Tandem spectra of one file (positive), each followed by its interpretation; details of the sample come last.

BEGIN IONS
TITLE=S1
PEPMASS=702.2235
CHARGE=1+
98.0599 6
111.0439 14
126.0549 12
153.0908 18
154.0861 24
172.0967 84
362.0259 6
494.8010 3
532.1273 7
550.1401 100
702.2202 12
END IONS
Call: Candidate ion formulas, none certain: C30H40NO18+ (96% of fragment height). If C30H40NO18+: fragment formulas: 550.1401 C21H28NO16+, 172.0967 C8H14NO3+, 154.0861 C8H12NO2+, 153.0908 C9H13O2+, 111.0439 C6H7O2+. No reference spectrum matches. Elutes at 3.5 min.

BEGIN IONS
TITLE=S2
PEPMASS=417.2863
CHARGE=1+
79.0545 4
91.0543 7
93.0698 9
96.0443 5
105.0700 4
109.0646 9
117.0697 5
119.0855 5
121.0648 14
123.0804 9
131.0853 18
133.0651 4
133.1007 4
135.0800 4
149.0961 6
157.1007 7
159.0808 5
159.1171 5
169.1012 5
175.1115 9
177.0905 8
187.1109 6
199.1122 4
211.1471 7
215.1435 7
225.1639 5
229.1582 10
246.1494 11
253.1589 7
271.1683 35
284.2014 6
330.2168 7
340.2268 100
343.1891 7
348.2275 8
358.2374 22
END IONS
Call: Low-mass fragments fit 157.1007 C12H13+, 149.0961 C10H13O+, 131.0853 C10H11+, 123.0804 C8H11O+, 121.0648 C8H9O+, 109.0646 C7H9O+, 96.0443 C5H6NO+, 93.0698 C7H9+, 91.0543 C7H7+. Candidate ion formulas, none certain: C23H37N4O3+ (96% of fragment height). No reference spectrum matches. Elutes at 3.5 min.

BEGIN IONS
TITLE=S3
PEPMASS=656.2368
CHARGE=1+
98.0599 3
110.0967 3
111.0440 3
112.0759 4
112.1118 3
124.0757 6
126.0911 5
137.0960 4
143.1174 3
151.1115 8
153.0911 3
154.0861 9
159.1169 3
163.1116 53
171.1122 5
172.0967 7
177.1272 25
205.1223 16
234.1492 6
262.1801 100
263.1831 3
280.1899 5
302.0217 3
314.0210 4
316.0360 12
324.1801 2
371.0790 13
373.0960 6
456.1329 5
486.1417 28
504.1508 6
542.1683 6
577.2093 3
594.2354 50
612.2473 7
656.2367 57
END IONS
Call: Low-mass fragments fit 172.0967 C8H14NO3+, 163.1116 C11H15O+, 154.0861 C8H12NO2+, 151.1115 C10H15O+, 124.0757 C7H10NO+. Formula: undetermined. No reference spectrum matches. Elutes at 3.5 min.

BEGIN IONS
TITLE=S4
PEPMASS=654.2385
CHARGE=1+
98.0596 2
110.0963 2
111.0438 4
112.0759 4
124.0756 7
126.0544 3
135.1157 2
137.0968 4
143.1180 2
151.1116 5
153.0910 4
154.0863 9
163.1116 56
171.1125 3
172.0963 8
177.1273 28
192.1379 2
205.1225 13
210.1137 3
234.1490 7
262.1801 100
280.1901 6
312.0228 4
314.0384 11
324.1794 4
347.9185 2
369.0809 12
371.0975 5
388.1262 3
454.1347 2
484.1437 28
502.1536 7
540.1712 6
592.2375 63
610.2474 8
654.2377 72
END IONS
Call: Candidate ion formulas, none certain: C30H40NO15+ (96% of fragment height). If C30H40NO15+: peaks explained: 610.2474 C29H40NO13+, 592.2375 C29H38NO12+, 540.1712 C24H30NO13+, 502.1536 C21H28NO13+, 484.1437 C21H26NO12+, 371.0975 C16H19O10+, 369.0809 C16H17O10+, 280.1901 C16H26NO3+, 262.1801 C16H24NO2+, 234.1490 C14H20NO2+, 205.1225 C13H17O2+, 177.1273 C12H17O+, 172.0963 C8H14NO3+, 163.1116 C11H15O+, 154.0863 C8H12NO2+, 151.1116 C10H15O+, 111.0438 C6H7O2+. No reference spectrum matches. Elutes at 3.5 min.

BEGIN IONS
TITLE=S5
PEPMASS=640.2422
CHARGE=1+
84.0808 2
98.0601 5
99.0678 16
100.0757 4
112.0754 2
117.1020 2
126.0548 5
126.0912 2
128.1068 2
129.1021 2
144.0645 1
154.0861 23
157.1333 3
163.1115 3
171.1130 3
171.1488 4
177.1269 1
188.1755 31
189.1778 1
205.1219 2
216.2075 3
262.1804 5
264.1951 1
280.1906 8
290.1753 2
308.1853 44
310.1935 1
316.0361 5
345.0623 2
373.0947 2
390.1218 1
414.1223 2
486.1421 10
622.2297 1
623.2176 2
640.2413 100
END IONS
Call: Low-mass fragments fit 171.1130 C8H15N2O2+, 163.1115 C11H15O+, 157.1333 C8H17N2O+, 154.0861 C8H12NO2+, 129.1021 C6H13N2O+, 126.0548 C6H8NO2+, 117.1020 C5H13N2O+, 100.0757 C5H10NO+, 98.0601 C5H8NO+. Candidate ion formulas, none certain: C33H39ClN3O8+ (100% of fragment height). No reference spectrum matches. Elutes at 3.5 min.

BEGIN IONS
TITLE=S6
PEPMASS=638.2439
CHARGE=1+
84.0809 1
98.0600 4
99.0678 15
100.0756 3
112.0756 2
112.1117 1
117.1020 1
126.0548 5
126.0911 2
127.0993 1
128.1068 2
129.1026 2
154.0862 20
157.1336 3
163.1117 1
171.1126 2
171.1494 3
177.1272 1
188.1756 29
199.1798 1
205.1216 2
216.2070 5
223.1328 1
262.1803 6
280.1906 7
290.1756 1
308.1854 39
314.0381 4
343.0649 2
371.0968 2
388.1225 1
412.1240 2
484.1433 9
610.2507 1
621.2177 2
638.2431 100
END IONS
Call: Low-mass fragments fit 171.1494 C9H19N2O+, 157.1336 C8H17N2O+, 154.0862 C8H12NO2+, 129.1026 C6H13N2O+, 126.0911 C7H12NO+, 126.0548 C6H8NO2+, 112.0756 C6H10NO+, 100.0756 C5H10NO+, 98.0600 C5H8NO+. Candidate ion formulas, none certain: C22H44N3O16S+ (100% of fragment height). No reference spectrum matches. Elutes at 3.5 min.

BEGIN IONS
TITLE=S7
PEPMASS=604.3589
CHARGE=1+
95.0857 1
98.0600 2
107.0853 1
111.0440 7 C6H7O2+
112.1118 1
115.0388 1
125.0594 1
126.0548 4
135.1166 2
154.0862 11 C8H12NO2+
163.1113 3
172.0967 66 C8H14NO3+
181.1221 10 C11H17O2+
236.1283 7 C13H18NO3+
293.1868 1
310.2127 1
406.2334 8 C21H32N3O5+
407.2175 2
424.2438 100 C21H34N3O6+
604.3576 13 C32H50N3O8+ (precursor)
END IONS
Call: Tentative composition C32H50N3O8+. Elutes at 3.6 min.

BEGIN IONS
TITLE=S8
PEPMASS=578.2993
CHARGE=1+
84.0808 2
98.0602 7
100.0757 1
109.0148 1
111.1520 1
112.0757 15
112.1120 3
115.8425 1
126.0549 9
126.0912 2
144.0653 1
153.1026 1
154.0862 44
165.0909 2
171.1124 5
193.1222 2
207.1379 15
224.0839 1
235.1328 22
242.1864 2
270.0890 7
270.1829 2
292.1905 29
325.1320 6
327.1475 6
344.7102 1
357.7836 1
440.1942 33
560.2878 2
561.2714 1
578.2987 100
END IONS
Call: Low-mass fragments fit 154.0862 C8H12NO2+, 126.0549 C6H8NO2+, 112.1120 C7H14N+, 112.0757 C6H10NO+, 98.0602 C5H8NO+. Candidate ion formulas, none certain: C34H41N3NaO4+ (100% of fragment height); C30H45ClN3O6+ (100% of fragment height). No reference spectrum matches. Elutes at 3.6 min.

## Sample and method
Species: Tunicata
Acquired on: 6545 Q-TOF LC/MS
Preparation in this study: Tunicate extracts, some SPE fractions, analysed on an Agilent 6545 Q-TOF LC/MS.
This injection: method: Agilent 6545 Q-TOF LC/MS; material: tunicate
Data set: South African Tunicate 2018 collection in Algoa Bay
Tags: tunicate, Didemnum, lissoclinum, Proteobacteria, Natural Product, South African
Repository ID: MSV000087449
